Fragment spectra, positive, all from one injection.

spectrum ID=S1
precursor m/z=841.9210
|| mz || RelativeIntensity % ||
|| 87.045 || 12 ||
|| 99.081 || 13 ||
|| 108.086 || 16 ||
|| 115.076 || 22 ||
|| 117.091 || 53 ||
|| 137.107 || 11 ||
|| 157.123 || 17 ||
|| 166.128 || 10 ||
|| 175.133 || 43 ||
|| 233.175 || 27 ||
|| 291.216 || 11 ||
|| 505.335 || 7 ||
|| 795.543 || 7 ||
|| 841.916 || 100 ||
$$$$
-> Fragments with one fitting formula: 117.091 C6H13O2+, 115.076 C6H11O2+, 99.081 C6H11O+, 87.045 C4H7O2+. Retention time: 6.7 min.

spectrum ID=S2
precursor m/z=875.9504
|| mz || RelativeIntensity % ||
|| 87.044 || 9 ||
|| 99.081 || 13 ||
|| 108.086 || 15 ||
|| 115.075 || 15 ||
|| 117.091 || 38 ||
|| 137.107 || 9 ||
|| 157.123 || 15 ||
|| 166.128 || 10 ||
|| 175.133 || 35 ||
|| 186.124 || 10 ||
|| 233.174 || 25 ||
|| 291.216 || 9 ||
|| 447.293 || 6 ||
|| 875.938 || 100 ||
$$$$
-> Fragments with one fitting formula: 137.107 C8H13N2+, 117.091 C6H13O2+, 99.081 C6H11O+, 87.044 C4H7O2+. Retention time: 6.8 min.

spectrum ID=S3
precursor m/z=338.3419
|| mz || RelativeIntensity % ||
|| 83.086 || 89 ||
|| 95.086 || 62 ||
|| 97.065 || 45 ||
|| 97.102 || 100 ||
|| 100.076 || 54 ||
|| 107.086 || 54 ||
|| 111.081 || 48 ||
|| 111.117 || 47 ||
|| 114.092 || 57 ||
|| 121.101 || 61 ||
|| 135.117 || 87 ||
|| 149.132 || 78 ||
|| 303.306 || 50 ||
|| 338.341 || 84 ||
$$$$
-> Ion C22H44NO+, likely [M+H]+ of C22H43NO; structure open. Class: Fatty Acyls. Retention time: 6.7 min.
Annotated peaks: 83.086: C6H11+; 95.086: C7H11+; 97.065: C6H9O+; 97.102: C7H13+; 100.076: C5H10NO+; 107.086: C8H11+; 111.081: C7H11O+; 111.117: C8H15+; 114.092: C6H12NO+; 121.101: C9H13+; 135.117: C10H15+; 149.132: C11H17+ (loss of C11H27NO); 303.306: C22H39+ (loss of H2O + NH3); 338.341: precursor

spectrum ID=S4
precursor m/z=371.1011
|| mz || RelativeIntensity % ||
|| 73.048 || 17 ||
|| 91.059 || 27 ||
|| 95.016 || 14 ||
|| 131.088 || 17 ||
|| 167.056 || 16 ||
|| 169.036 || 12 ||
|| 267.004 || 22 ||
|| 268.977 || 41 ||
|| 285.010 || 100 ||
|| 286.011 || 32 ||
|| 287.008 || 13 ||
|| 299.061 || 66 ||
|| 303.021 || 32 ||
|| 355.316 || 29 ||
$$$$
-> Likely siloxane background ion. Retention time: 6.7 min.

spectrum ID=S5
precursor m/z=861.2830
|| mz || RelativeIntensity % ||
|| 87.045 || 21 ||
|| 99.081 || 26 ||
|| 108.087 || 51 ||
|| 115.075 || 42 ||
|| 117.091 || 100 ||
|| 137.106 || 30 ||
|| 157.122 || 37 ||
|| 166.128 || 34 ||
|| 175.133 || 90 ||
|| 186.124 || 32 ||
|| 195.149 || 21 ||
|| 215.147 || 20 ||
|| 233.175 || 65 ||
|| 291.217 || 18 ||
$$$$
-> Fragments with one fitting formula: 99.081 C6H11O+, 87.045 C4H7O2+. Retention time: 6.8 min.

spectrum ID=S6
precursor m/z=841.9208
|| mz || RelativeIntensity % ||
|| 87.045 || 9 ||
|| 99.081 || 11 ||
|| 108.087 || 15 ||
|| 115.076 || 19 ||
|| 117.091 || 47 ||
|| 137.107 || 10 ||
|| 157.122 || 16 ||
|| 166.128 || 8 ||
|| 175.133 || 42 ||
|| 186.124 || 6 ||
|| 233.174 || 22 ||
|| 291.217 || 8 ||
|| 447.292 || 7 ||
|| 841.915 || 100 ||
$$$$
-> Fragments with one fitting formula: 137.107 C8H13N2+, 117.091 C6H13O2+, 99.081 C6H11O+, 87.045 C4H7O2+. Retention time: 6.8 min.

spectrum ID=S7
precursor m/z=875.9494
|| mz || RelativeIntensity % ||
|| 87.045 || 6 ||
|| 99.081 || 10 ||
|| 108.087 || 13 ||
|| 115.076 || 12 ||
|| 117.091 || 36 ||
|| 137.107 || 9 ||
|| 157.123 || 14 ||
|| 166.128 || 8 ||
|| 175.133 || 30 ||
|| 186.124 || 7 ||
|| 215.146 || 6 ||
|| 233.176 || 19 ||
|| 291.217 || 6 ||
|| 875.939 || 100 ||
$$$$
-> Fragments with one fitting formula: 115.076 C6H11O2+, 87.045 C4H7O2+. Retention time: 6.8 min.

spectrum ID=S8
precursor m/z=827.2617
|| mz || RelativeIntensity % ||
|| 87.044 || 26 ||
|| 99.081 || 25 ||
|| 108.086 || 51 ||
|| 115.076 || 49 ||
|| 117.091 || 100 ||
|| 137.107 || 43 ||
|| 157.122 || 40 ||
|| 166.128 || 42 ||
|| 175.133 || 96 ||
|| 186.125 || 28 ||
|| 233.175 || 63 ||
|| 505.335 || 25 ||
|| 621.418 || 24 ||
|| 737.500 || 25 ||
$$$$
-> Fragments with one fitting formula: 137.107 C8H13N2+, 115.076 C6H11O2+, 99.081 C6H11O+, 87.044 C4H7O2+. Retention time: 6.8 min.

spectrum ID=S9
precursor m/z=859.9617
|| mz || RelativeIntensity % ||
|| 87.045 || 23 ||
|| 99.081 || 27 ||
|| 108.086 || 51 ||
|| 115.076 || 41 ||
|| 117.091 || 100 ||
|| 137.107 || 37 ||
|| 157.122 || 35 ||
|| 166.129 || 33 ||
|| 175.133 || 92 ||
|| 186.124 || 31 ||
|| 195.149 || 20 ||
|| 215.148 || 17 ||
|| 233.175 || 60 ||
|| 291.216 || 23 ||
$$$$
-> Fragments with one fitting formula: 137.107 C8H13N2+, 115.076 C6H11O2+, 99.081 C6H11O+, 87.045 C4H7O2+. Retention time: 6.7 min.

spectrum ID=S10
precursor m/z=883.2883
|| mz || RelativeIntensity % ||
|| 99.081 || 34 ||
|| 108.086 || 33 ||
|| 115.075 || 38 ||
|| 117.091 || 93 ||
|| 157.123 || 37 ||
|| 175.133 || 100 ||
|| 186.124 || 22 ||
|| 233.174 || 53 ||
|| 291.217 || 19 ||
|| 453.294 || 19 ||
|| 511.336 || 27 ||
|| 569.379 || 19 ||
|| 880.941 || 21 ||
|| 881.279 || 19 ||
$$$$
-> Fragments with one fitting formula: 99.081 C6H11O+. Retention time: 6.9 min.

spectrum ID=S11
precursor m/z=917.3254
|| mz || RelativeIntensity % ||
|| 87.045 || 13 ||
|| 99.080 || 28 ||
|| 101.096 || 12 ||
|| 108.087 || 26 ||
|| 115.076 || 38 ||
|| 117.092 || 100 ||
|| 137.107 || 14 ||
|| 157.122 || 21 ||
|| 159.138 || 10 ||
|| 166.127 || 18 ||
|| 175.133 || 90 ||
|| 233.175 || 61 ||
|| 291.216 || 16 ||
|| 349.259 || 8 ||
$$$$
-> Fragments with one fitting formula: 137.107 C8H13N2+, 117.092 C6H13O2+, 115.076 C6H11O2+, 87.045 C4H7O2+. Retention time: 6.7 min.

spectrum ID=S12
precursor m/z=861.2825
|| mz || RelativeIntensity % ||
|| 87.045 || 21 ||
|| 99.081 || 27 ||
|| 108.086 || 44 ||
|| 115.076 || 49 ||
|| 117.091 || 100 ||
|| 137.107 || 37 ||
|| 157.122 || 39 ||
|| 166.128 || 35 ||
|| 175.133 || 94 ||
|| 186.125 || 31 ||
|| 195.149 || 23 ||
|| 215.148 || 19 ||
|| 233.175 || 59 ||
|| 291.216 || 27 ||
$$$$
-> Fragments with one fitting formula: 115.076 C6H11O2+, 99.081 C6H11O+, 87.045 C4H7O2+. Retention time: 6.8 min.

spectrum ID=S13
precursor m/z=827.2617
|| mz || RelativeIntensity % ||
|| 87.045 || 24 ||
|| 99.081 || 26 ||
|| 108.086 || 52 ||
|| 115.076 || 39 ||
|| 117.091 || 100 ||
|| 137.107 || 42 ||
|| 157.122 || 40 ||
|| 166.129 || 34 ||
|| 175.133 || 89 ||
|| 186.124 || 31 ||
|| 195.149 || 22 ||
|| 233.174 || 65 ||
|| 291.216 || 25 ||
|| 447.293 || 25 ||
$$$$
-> Fragments with one fitting formula: 115.076 C6H11O2+, 99.081 C6H11O+, 87.045 C4H7O2+. Retention time: 6.7 min.

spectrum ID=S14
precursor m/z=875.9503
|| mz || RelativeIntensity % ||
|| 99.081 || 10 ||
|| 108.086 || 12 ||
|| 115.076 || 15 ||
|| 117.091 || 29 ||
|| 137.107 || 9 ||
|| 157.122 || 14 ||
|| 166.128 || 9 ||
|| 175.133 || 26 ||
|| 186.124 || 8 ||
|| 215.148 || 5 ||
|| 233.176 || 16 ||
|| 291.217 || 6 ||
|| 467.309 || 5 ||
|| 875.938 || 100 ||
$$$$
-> Fragments with one fitting formula: 99.081 C6H11O+. Retention time: 6.8 min.

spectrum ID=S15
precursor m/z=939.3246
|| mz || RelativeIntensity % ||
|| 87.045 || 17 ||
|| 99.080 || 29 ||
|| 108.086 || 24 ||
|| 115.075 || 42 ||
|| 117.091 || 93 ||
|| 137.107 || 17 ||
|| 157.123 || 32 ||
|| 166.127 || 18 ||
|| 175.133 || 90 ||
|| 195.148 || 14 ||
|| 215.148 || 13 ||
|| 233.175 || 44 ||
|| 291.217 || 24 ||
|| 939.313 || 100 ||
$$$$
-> Fragments with one fitting formula: 87.045 C4H7O2+. Retention time: 6.7 min.

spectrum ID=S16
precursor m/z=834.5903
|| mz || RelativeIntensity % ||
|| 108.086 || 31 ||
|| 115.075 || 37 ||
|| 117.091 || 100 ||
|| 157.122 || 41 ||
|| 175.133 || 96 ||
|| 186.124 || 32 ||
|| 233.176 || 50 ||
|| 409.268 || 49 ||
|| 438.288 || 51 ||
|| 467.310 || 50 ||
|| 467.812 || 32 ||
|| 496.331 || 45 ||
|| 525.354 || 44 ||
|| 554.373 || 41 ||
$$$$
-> Not annotated. Retention time: 6.7 min.

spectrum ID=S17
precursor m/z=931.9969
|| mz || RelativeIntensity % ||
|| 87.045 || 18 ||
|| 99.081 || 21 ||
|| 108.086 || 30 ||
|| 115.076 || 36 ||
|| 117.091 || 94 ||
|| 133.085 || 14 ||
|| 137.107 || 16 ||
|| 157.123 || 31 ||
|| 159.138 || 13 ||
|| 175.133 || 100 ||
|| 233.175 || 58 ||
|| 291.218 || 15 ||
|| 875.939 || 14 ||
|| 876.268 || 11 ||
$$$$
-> Losses from the precursor: C4H8 to 875.939. Fragments with one fitting formula: 137.107 C8H13N2+, 117.091 C6H13O2+, 99.081 C6H11O+, 87.045 C4H7O2+. Retention time: 6.7 min.

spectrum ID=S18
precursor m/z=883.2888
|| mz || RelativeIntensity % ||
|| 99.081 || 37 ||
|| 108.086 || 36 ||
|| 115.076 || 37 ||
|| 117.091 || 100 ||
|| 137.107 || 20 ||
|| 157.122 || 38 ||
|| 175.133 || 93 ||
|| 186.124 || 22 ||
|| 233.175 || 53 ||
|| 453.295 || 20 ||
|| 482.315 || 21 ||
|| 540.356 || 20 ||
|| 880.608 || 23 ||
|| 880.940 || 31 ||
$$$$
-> Fragments with one fitting formula: 115.076 C6H11O2+. Retention time: 6.8 min.

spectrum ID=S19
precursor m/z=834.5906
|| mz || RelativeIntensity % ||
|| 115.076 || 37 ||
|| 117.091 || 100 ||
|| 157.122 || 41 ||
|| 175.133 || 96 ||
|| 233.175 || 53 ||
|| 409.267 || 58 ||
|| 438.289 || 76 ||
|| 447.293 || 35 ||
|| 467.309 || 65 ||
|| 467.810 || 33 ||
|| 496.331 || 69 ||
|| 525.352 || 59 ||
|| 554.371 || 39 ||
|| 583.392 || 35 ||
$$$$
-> Fragments with one fitting formula: 115.076 C6H11O2+. Retention time: 6.8 min.

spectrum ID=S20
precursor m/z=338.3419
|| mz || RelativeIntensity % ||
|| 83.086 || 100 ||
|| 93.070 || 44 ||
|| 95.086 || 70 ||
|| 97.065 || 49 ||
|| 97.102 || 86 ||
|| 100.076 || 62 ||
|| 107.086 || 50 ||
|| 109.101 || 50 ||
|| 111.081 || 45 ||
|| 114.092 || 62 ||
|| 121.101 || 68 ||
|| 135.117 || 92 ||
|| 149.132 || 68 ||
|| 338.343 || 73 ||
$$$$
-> Ion C22H44NO+, likely [M+H]+ of C22H43NO; structure open. Class: Fatty Acyls. Retention time: 6.8 min.
Annotated peaks: 83.086: C6H11+; 93.070: C7H9+; 95.086: C7H11+; 97.065: C6H9O+; 97.102: C7H13+; 100.076: C5H10NO+; 107.086: C8H11+; 109.101: C8H13+; 111.081: C7H11O+; 114.092: C6H12NO+; 121.101: C9H13+; 135.117: C10H15+; 149.132: C11H17+ (loss of C11H27NO); 338.343: precursor

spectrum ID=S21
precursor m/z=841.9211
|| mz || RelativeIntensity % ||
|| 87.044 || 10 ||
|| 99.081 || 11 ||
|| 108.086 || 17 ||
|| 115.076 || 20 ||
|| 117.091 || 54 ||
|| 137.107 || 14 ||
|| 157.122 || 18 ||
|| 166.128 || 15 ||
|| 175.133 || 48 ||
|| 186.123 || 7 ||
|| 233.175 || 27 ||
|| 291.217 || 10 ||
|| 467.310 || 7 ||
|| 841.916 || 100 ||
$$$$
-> Fragments with one fitting formula: 137.107 C8H13N2+, 87.044 C4H7O2+. Retention time: 6.8 min.

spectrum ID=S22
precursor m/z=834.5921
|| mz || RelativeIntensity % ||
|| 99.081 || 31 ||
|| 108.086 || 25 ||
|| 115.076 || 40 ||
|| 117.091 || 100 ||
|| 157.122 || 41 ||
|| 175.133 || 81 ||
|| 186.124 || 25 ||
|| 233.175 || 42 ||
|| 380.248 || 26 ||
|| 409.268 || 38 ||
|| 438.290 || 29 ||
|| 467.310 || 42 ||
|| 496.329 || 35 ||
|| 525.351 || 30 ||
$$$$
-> Fragments with one fitting formula: 115.076 C6H11O2+, 99.081 C6H11O+. Retention time: 6.7 min.

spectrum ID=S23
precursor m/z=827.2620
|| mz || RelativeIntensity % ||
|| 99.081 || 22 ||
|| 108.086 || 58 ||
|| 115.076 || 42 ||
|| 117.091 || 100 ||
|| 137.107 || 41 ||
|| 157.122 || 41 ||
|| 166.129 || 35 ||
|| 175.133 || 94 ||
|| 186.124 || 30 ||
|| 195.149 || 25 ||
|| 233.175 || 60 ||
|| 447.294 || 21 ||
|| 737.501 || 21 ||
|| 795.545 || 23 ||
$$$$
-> Fragments with one fitting formula: 117.091 C6H13O2+. Retention time: 6.8 min.

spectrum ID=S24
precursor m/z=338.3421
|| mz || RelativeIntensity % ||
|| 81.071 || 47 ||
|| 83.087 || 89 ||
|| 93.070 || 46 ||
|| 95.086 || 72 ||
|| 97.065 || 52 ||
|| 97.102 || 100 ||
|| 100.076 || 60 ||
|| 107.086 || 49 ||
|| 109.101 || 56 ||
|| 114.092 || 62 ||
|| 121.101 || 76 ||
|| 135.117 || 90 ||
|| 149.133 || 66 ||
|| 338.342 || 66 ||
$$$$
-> Ion C22H44NO+, likely [M+H]+ of C22H43NO; structure open. Class: Fatty Acyls. Retention time: 6.8 min.
Annotated peaks: 81.071: C6H9+; 83.087: C6H11+; 93.070: C7H9+; 95.086: C7H11+; 97.065: C6H9O+; 97.102: C7H13+; 100.076: C5H10NO+; 107.086: C8H11+; 109.101: C8H13+; 114.092: C6H12NO+; 121.101: C9H13+; 135.117: C10H15+; 149.133: C11H17+ (loss of C11H27NO); 338.342: precursor

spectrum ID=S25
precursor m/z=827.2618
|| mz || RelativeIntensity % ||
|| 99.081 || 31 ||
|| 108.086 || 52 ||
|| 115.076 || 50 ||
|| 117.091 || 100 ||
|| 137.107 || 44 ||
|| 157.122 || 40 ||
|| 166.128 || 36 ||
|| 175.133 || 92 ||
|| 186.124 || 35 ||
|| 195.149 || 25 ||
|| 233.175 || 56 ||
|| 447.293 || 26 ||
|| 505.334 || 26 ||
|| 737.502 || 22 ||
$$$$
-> Fragments with one fitting formula: 137.107 C8H13N2+, 115.076 C6H11O2+, 99.081 C6H11O+. Retention time: 6.8 min.

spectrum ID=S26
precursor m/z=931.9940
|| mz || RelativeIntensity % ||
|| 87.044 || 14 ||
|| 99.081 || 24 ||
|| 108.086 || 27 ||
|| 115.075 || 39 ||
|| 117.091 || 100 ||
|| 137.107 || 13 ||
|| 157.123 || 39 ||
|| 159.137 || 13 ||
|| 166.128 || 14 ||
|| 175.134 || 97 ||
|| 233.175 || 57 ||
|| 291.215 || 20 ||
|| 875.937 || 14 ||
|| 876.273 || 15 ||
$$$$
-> Fragments with one fitting formula: 87.044 C4H7O2+. Retention time: 6.7 min.

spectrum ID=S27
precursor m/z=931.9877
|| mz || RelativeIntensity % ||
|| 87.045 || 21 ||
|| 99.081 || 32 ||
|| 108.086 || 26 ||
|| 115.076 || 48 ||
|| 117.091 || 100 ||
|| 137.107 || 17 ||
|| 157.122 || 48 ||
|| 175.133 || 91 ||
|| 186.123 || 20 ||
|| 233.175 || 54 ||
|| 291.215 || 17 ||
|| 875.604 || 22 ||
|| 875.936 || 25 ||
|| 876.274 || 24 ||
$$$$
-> Fragments with one fitting formula: 137.107 C8H13N2+, 115.076 C6H11O2+, 99.081 C6H11O+, 87.045 C4H7O2+. Retention time: 6.8 min.

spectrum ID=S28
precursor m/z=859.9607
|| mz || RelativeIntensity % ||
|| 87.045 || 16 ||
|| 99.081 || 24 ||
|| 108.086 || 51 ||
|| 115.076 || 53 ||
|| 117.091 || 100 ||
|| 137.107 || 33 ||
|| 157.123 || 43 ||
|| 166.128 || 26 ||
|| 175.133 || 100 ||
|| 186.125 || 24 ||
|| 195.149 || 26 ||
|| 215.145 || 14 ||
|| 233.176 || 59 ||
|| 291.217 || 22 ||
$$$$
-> Fragments with one fitting formula: 137.107 C8H13N2+, 117.091 C6H13O2+, 99.081 C6H11O+, 87.045 C4H7O2+. Retention time: 6.7 min.

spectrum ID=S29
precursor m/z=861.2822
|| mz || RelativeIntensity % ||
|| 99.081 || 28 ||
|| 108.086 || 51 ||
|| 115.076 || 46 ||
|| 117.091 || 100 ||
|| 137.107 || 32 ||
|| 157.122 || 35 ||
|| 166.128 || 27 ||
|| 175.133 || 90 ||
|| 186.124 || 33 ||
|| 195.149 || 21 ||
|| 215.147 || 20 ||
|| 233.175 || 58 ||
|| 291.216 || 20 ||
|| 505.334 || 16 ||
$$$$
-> Fragments with one fitting formula: 137.107 C8H13N2+, 115.076 C6H11O2+, 99.081 C6H11O+. Retention time: 6.8 min.

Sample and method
Mass spectrometer: impact HD
Run type: blank
Dataset: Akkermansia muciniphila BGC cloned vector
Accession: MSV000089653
